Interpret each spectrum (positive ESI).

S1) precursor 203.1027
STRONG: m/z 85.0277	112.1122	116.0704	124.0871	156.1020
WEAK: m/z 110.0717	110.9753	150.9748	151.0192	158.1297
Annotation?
Likely formula C8H14N2O4 ([M+H]+, ion C8H15N2O4+). RT 0.7 min.
Assigned peaks: 85.0277 C4H5O2+ loss of C4H10N2O2; 112.1122 C7H14N+ loss of CHNO4; 116.0704 C5H10NO2+ loss of C3H5NO2
Structure candidates for C8H14N2O4 [M+H]+, most likely first: 10% Ser-Pro, NC(CO)C(=O)N1CCCC1C(=O)O; 4% N6 -Allyloxycarbonyl-I-lysine (AlocLys), C=CCOC(=O)NCCC(N)C(=O)O; 86% something else

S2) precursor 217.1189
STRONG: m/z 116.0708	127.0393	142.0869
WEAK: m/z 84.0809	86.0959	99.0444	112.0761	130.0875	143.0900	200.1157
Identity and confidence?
Likely formula C9H16N2O4 ([M+H]+, ion C9H17N2O4+). Class: Carboxylic acids and derivatives. RT 0.8 min.
Assigned peaks: 84.0809 C5H10N+ loss of C4H7NO4; 86.0959 C5H12N+ loss of C4H5NO4; 99.0444 C5H7O2+ loss of C4H10N2O2; 112.0761 C6H10NO+ loss of C3H7NO3; 116.0708 C5H10NO2+ loss of C4H7NO2; 127.0393 C6H7O3+ loss of C3H10N2O; 142.0869 C7H12NO2+ loss of C2H5NO2
Structure candidates for C9H16N2O4 [M+H]+, most likely first: 14% 2,5-Bis(acetylamino)pentanoic acid, CC(=O)NCCCC(NC(C)=O)C(=O)O; 86% something else

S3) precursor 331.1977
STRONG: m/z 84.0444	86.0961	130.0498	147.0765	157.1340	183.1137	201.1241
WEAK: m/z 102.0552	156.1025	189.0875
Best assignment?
Tentative composition C14H27N4O5+. RT 1.0 min.
Assigned peaks: 84.0444 C4H6NO+; 86.0961 C5H12N+; 102.0552 C4H8NO2+; 130.0498 C5H8NO3+; 147.0765 C5H11N2O3+ loss of C9H16N2O2; 156.1025 C8H14NO2+ loss of C6H13N3O3; 157.1340 C8H17N2O+ loss of C6H10N2O4; 183.1137 C9H15N2O2+ loss of C5H12N2O3; 189.0875 C7H13N2O4+ loss of C7H14N2O; 201.1241 C9H17N2O3+ loss of C5H10N2O2

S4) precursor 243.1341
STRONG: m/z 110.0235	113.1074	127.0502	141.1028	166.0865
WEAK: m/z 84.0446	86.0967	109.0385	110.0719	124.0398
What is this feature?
Tentative composition C11H19N2O4+. RT 1.4 min.
Assigned peaks: 84.0446 C4H6NO+ loss of C7H13NO3; 86.0967 C5H12N+ loss of C6H7NO4; 110.0235 C5H4NO2+ loss of C6H15NO2; 113.1074 C6H13N2+ loss of C5H6O4; 124.0398 C6H6NO2+ loss of C5H13NO2; 127.0502 C5H7N2O2+ loss of C6H12O2; 141.1028 C7H13N2O+ loss of C4H6O3; 166.0865 C9H12NO2+ loss of C2H7NO2

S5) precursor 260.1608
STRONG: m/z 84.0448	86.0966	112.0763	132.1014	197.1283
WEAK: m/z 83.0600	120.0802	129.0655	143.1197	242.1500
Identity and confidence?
Tentatively Gln-Leu, CC(C)CC(NC(=O)C(N)CCC(N)=O)C(=O)O or a related isomer (C11H21N3O4, [M+H]+). Class: Carboxylic acids and derivatives. RT 1.5 min.
Assigned peaks: 83.0600 C4H7N2+ loss of C7H15NO4; 84.0448 C4H6NO+ loss of C7H16N2O3; 86.0966 C5H12N+ loss of C6H10N2O4; 112.0763 C6H10NO+ loss of C5H12N2O3; 129.0655 C5H9N2O2+ loss of C6H13NO2; 132.1014 C6H14NO2+ loss of C5H8N2O2; 197.1283 C10H17N2O2+ loss of CH5NO2; 242.1500 C11H20N3O3+ loss of H2O
Structure candidates for C11H21N3O4 [M+H]+, most likely first: 52% Gln-Leu, CC(C)CC(NC(=O)C(N)CCC(N)=O)C(=O)O; 5% Gln-Ile, CCC(C)C(NC(=O)C(N)CCC(N)=O)C(=O)O; 43% something else

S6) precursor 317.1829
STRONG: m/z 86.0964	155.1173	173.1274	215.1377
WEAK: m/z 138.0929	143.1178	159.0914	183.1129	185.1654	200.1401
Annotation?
Small ions: 143.1178 C7H15N2O+, 86.0964 C5H12N+. Formula: undetermined. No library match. RT 1.5 min.

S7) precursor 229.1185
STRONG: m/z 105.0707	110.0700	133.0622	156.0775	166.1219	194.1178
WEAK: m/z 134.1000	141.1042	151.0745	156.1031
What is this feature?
Tentative composition C10H17N2O4+. This ion alone may not settle the call. RT 1.7 min.

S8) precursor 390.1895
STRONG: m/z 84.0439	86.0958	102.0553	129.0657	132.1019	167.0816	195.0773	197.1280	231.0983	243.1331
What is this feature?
Tentatively Glu-Glu-Ile, CCC(C)C(NC(=O)C(CCC(=O)O)NC(=O)C(N)CCC(=O)O)C(=O)O or a related isomer (C16H27N3O8, [M+H]+). RT 2.8 min.
Assigned peaks: 84.0439 C4H6NO+; 86.0958 C5H12N+; 102.0553 C4H8NO2+; 129.0657 C5H9N2O2+; 132.1019 C6H14NO2+; 167.0816 C8H11N2O2+; 195.0773 C9H11N2O3+ loss of C7H17NO5; 197.1280 C10H17N2O2+ loss of C6H11NO6; 231.0983 C9H15N2O5+ loss of C7H13NO3
Structure candidates for C16H27N3O8 [M+H]+, most likely first: 30% Glu-Glu-Leu, CC(C)CC(NC(=O)C(CCC(=O)O)NC(=O)C(N)CCC(=O)O)C(=O)O; 8% Glu-Glu-Ile, CCC(C)C(NC(=O)C(CCC(=O)O)NC(=O)C(N)CCC(=O)O)C(=O)O; 62% something else

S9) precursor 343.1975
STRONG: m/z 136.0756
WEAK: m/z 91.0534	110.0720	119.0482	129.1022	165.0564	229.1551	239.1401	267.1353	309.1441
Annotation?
Tentative composition C15H27N4O5+. This scan alone may not settle the call. RT 2.8 min.
Assigned peaks: 91.0534 C7H7+; 110.0720 C5H8N3+; 119.0482 C6H5N3+•; 129.1022 C6H13N2O+; 136.0756 C8H10NO+; 229.1551 C11H21N2O3+ loss of C4H6N2O2; 239.1401 C12H19N2O3+ loss of C3H8N2O2

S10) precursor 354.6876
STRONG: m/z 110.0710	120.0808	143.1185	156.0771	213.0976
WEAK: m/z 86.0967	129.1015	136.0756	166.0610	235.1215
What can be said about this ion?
Small ions: 143.1185 C7H15N2O+, 136.0756 C8H10NO+, 110.0710 C5H8N3+, 86.0967 C5H12N+. Formula: undetermined. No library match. RT 2.9 min.

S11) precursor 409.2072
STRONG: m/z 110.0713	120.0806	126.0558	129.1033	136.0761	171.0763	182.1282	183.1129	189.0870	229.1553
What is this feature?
Small ions: 171.0763 C7H11N2O3+, 136.0761 C8H10NO+, 110.0713 C5H8N3+. Formula: undetermined. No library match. RT 3.0 min.

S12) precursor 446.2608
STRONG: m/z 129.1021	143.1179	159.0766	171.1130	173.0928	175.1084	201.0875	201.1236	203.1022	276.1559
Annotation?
Likely formula C19H35N5O7 ([M+H]+, ion C19H36N5O7+). This scan alone may not settle the call. RT 3.0 min.
Assigned peaks: 129.1021 C6H13N2O+; 143.1179 C7H15N2O+; 159.0766 C6H11N2O3+; 171.1130 C8H15N2O2+; 173.0928 C7H13N2O3+; 175.1084 C7H15N2O3+; 201.0875 C8H13N2O4+; 201.1236 C9H17N2O3+; 203.1022 C8H15N2O4+; 276.1559 C11H22N3O5+ loss of C8H14N2O2
Structure candidates for C19H35N5O7 [M+H]+, most likely first: 6% CC(C)CC(NC(=O)C(NC(=O)C(N)CC(N)=O)C(C)C)C(=O)NC(C(=O)O)C(C)O (in silico); 4% CCC(C)C(NC(=O)C(NC(=O)C(N)CC(N)=O)C(C)C)C(=O)NC(C(=O)O)C(C)O (in silico); 90% something else

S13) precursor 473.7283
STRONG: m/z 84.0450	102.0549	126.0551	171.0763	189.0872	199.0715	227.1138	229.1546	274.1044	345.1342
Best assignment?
Small ions: 171.0763 C7H11N2O3+, 126.0551 C6H8NO2+, 102.0549 C4H8NO2+, 84.0450 C4H6NO+. Formula: undetermined. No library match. RT 3.0 min.

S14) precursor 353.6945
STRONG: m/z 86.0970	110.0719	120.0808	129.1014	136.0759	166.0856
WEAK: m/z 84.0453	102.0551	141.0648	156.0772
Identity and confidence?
Small ions: 136.0759 C8H10NO+, 102.0551 C4H8NO2+, 86.0970 C5H12N+. Formula: undetermined. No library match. RT 3.2 min.

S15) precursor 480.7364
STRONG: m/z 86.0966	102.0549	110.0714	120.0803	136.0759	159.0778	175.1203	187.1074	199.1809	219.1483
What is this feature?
Small ions: 136.0759 C8H10NO+, 110.0714 C5H8N3+, 102.0549 C4H8NO2+, 86.0966 C5H12N+. Formula: undetermined. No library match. RT 3.2 min.

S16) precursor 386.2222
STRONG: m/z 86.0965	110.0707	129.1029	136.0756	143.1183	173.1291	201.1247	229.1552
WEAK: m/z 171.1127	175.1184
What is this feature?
Small ions: 171.1127 C8H15N2O2+, 143.1183 C7H15N2O+, 136.0756 C8H10NO+, 129.1029 C6H13N2O+, 110.0707 C5H8N3+, 86.0965 C5H12N+. Formula: undetermined. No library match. RT 3.2 min.

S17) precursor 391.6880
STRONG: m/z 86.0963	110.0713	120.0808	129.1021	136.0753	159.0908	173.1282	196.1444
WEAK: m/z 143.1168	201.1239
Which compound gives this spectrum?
Small ions: 129.1021 C6H13N2O+, 110.0713 C5H8N3+, 86.0963 C5H12N+. Formula: undetermined. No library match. RT 3.2 min.

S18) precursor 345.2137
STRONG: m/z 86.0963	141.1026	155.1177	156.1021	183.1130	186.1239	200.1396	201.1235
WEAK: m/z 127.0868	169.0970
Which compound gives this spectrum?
Tentatively Leu-Asn-Val, CC(C)CC(N)C(=O)NC(CC(N)=O)C(=O)NC(C(=O)O)C(C)C or a related isomer (C15H28N4O5, [M+H]+). RT 3.4 min.
Assigned peaks: 86.0963 C5H12N+; 127.0868 C6H11N2O+; 141.1026 C7H13N2O+; 155.1177 C8H15N2O+ loss of C7H14N2O4; 156.1021 C8H14NO2+ loss of C7H15N3O3; 169.0970 C8H13N2O2+ loss of C7H16N2O3; 183.1130 C9H15N2O2+ loss of C6H14N2O3; 186.1239 C8H16N3O2+ loss of C7H13NO3; 200.1396 C9H18N3O2+ loss of C6H11NO3; 201.1235 C9H17N2O3+ loss of C6H12N2O2
Structure candidates for C15H28N4O5 [M+H]+, most likely first: 7% Asn-Leu-Val, CC(C)CC(NC(=O)C(N)CC(N)=O)C(=O)NC(C(=O)O)C(C)C; 5% Asn-Val-Leu, CC(C)CC(NC(=O)C(NC(=O)C(N)CC(N)=O)C(C)C)C(=O)O; 4% Leu-Asn-Val, CC(C)CC(N)C(=O)NC(CC(N)=O)C(=O)NC(C(=O)O)C(C)C; 84% something else

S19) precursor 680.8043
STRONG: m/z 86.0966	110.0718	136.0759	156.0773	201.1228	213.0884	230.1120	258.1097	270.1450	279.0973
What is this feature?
Small ions: 136.0759 C8H10NO+, 86.0966 C5H12N+. Formula: undetermined. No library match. RT 3.5 min.

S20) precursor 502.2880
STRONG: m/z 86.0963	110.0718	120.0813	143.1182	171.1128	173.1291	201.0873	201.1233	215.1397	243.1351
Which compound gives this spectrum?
Tentative composition C22H40N5O8+. This ion alone may not settle the call. RT 3.5 min.
Assigned peaks: 86.0963 C5H12N+; 110.0718 C5H8N3+; 143.1182 C7H15N2O+; 171.1128 C8H15N2O2+; 173.1291 C8H17N2O2+; 201.0873 C8H13N2O4+; 201.1233 C9H17N2O3+; 215.1397 C10H19N2O3+

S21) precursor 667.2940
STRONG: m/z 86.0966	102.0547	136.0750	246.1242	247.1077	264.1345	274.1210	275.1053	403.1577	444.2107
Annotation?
Small ions: 102.0547 C4H8NO2+, 86.0966 C5H12N+. Formula: undetermined. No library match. RT 3.5 min.

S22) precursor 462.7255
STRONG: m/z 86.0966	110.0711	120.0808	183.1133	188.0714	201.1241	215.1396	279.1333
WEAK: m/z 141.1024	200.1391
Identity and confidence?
Small ions: 141.1024 C7H13N2O+, 110.0711 C5H8N3+, 86.0966 C5H12N+. Formula: undetermined. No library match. RT 3.5 min.

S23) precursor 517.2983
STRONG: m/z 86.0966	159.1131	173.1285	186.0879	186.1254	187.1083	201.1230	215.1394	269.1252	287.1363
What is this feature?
Small ions: 173.1285 C8H17N2O2+, 159.1131 C7H15N2O2+, 86.0966 C5H12N+. Formula: undetermined. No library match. RT 3.5 min.

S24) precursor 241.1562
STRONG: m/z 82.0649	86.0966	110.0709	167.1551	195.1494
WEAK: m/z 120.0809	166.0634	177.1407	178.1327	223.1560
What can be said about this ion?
Precursor loses CH2O2 + H2O to 177.1407, C2H2O3 to 167.1551. Small ions: 86.0966 C5H12N+, 82.0649 C5H8N+. Formula: undetermined. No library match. RT 3.5 min.

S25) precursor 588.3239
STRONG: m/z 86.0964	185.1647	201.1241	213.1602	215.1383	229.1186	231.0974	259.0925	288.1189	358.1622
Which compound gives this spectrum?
Small ions: 86.0964 C5H12N+. Formula: undetermined. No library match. RT 3.6 min.

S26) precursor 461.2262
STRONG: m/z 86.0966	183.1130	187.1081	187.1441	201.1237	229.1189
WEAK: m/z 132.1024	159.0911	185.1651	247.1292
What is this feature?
Likely formula C19H32N4O9 ([M+H]+, ion C19H33N4O9+). RT 3.6 min.
Assigned peaks: 86.0966 C5H12N+; 132.1024 C6H14NO2+; 159.0911 C10H11N2+; 183.1130 C9H15N2O2+; 185.1651 C10H21N2O+; 187.1081 C8H15N2O3+; 187.1441 C9H19N2O2+; 201.1237 C9H17N2O3+; 229.1189 C10H17N2O4+; 247.1292 C10H19N2O5+

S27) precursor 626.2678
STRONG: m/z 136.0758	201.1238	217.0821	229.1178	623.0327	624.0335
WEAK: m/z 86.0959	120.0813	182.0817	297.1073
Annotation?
The ion is C27H40N5O12+. Class: Polypeptides. RT 3.6 min.
Assigned peaks: 86.0959 C5H12N+; 136.0758 C8H10NO+; 182.0817 C9H12NO3+; 201.1238 C9H17N2O3+; 217.0821 C8H13N2O5+; 229.1178 C10H17N2O4+

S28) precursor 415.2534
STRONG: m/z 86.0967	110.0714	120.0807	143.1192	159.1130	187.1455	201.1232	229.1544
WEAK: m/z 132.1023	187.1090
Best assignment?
Small ions: 159.1130 C7H15N2O2+, 132.1023 C6H14NO2+, 110.0714 C5H8N3+, 86.0967 C5H12N+. Formula: undetermined. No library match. RT 3.6 min.

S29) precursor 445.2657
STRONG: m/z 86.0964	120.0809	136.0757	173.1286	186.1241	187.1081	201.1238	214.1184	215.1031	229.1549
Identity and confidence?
Small ions: 173.1286 C8H17N2O2+, 136.0757 C8H10NO+, 86.0964 C5H12N+. Ranked ion formulas (unconfirmed): C20H37N4O7+ (score 0.20, explains 96%). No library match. RT 3.7 min.

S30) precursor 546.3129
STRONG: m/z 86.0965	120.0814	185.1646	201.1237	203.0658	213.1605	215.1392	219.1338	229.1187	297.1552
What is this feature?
Small ions: 86.0965 C5H12N+. Formula: undetermined. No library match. RT 3.7 min.

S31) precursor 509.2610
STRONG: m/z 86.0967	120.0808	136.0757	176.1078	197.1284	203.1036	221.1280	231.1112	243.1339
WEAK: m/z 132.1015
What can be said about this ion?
Likely formula C24H36N4O8 ([M+H]+, ion C24H37N4O8+). This scan alone may not settle the call. RT 3.8 min.
Assigned peaks: 86.0967 C5H12N+; 132.1015 C6H14NO2+; 136.0757 C8H10NO+; 176.1078 C11H14NO+; 197.1284 C10H17N2O2+; 203.1036 C8H15N2O4+; 221.1280 C12H17N2O2+; 243.1339 C11H19N2O4+

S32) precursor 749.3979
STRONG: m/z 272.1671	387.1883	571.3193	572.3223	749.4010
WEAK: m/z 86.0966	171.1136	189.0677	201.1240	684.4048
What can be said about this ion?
Small ions: 86.0966 C5H12N+. Formula: undetermined. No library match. RT 3.8 min.

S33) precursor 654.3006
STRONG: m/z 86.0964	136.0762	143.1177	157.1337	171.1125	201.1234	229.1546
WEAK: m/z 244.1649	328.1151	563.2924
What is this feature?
Small ions: 157.1337 C8H17N2O+, 143.1177 C7H15N2O+, 136.0762 C8H10NO+, 86.0964 C5H12N+. Formula: undetermined. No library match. RT 3.8 min.

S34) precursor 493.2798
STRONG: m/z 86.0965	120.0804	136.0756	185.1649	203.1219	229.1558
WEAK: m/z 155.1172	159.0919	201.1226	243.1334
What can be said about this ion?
Small ions: 159.0919 C10H11N2+, 136.0756 C8H10NO+, 86.0965 C5H12N+. Formula: undetermined. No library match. RT 3.9 min.

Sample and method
Organism or sample type: Kyphosus
Acquired on: maXis
Preparation in this study: Digesta homogenized in 50% MeOH/H2O (1:20 w/v), extracted at 4 C, dried, reconstituted with sulfadimethoxine internal standard. Kinetex polar C18 column, water/acetonitrile with 0.1% formic acid, Bruker maXis HD qToF, ESI positive, DDA.
Study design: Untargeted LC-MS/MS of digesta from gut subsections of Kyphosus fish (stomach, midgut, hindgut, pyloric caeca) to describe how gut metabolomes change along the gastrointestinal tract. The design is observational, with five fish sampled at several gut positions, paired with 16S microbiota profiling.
Sample: gut section: midgut 4; material: gut digesta; extract: 50% MeOH/H2O; method: polar C18, ESI positive, DDA, maXis HD
Data set: Fishgut Samples from Kona June 2019
